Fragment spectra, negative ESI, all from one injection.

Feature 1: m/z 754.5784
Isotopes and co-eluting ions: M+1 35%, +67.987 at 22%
over 25% | 309.281 [C20H37O2-], 625.232
5 to 25% | 232.241, 283.195 [C19H25NO-•], 448.104, 437.020, 254.155 [C17H20NO-], 188.850, 149.129, 105.035 [C7H5O-]
Call: C43H81NO7P-; most likely C43H82NO7P as [M-H]-. No structure assigned. Likely class: Glycerophospholipids. Confidence 0.72. tR 16.7 min. Energy setting: 40.

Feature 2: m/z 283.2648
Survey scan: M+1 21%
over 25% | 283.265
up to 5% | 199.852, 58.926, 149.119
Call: Best ion formula, uncertain: C18H35O2-. May be an in-source fragment. tR 16.6 min. Energy setting: 40.

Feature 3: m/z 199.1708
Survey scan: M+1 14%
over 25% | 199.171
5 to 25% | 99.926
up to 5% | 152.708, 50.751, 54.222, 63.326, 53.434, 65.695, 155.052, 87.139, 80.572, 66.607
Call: Best ion formula, uncertain: C12H23O2-. This scan alone may not settle the call. tR 16.7 min. Energy setting: 40.

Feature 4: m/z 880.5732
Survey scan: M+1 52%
over 25% | 255.233 [C16H31O2-], 302.280, 78.959 [O3P-], 302.313, 442.669
5 to 25% | 327.684
Call: Best ion formula, uncertain: C48H83NO11P-. This scan alone may not settle the call. Confidence 0.69. tR 16.6 min. Energy setting: 40.

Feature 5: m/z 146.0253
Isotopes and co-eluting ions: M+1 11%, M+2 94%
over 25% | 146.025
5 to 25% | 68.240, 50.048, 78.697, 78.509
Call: Best ion formula, uncertain: C8H4NO2-. This scan alone may not settle the call. tR 16.6 min. Energy setting: 40.

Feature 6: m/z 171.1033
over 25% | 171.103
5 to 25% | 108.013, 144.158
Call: Best ion formula, uncertain: C9H15O3-. This scan alone may not settle the call. The spectrum may be mixed. tR 16.6 min. Energy setting: 40.

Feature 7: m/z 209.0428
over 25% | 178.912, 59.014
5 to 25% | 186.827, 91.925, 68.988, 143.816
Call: Likely inorganic or metal-containing ion. Confidence 0.65. The spectrum may be mixed. tR 16.6 min. Energy setting: 40.

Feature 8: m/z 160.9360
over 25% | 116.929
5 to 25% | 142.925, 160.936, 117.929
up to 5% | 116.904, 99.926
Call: Likely inorganic or metal-containing ion. Confidence 0.80. tR 16.6 min. Energy setting: 40.

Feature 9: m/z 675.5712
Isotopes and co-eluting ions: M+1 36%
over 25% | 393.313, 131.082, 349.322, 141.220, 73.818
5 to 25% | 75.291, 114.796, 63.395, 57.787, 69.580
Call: Best ion formula, uncertain: C41H75N2O5-. Some main peaks are unassigned, so the spectrum may be mixed. tR 16.6 min. Energy setting: 40.

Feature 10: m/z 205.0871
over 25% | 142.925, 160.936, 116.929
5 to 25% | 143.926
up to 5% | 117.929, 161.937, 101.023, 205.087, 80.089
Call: Likely inorganic or metal-containing ion. Confidence 0.80. The spectrum may be mixed. tR 16.7 min. Energy setting: 40.

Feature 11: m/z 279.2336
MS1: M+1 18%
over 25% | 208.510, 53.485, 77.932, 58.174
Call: The ion is C18H31O2-. May be an in-source fragment. Some main peaks are unassigned, so the spectrum may be mixed. tR 16.8 min. Energy setting: 40.

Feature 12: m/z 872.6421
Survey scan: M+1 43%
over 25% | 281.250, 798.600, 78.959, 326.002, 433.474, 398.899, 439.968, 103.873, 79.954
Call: Best ion formula, uncertain: C48H91NO10P-. tR 16.6 min. Energy setting: 40.

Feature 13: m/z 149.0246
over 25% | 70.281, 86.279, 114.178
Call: Best ion formula, uncertain: C8H5O3-. This scan alone may not settle the call. Some main peaks are unassigned, so the spectrum may be mixed. tR 16.7 min. Energy setting: 40.

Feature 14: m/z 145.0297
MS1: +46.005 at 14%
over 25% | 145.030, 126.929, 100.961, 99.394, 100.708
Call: Best ion formula, uncertain: C9H5O2-. This scan alone may not settle the call. Some main peaks are unassigned, so the spectrum may be mixed. tR 16.8 min. Energy setting: 40.

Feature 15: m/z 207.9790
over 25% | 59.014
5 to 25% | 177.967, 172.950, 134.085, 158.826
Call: Unassigned. The spectrum may be mixed. tR 16.8 min. Energy setting: 40.

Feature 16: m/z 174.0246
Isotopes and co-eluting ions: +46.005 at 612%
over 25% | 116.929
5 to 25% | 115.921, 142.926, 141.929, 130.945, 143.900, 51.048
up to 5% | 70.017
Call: Likely inorganic or metal-containing ion. Confidence 0.80. tR 16.6 min. Energy setting: 40.

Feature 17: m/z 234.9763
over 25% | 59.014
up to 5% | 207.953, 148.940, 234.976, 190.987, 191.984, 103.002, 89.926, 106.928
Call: Tentative formulas, best first: C6H4ClN2O6- (score 0.10, explains 68%). tR 16.8 min. Energy setting: 40.

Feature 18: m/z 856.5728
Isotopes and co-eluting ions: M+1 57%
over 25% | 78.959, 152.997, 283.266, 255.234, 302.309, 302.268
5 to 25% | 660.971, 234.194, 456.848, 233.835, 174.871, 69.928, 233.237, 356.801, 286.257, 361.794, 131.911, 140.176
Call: Likely the lipid PC 36:4;O (C44H80NO9P, [M+CH3COO]-). tR 16.7 min. Energy setting: 40.

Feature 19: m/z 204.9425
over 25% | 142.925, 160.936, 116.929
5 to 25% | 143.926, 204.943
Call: Likely inorganic or metal-containing ion. Confidence 0.80. The spectrum may be mixed. tR 16.6 min. Energy setting: 40.

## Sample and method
Source: Mus musculus
Instrument: Thermo Q Exactive HF hybrid Orbitrap
Sample: strain: C57 (wild-type control for Shank3b); material: anterior cingulate cortex; genotype: wild type; chromatography: Reversed phase; Thermo Hypersil GOLD aQ (100 x 2.1mm,1.9um); treatment: WT; sample source: Anterior Cingulate Cortex
Title: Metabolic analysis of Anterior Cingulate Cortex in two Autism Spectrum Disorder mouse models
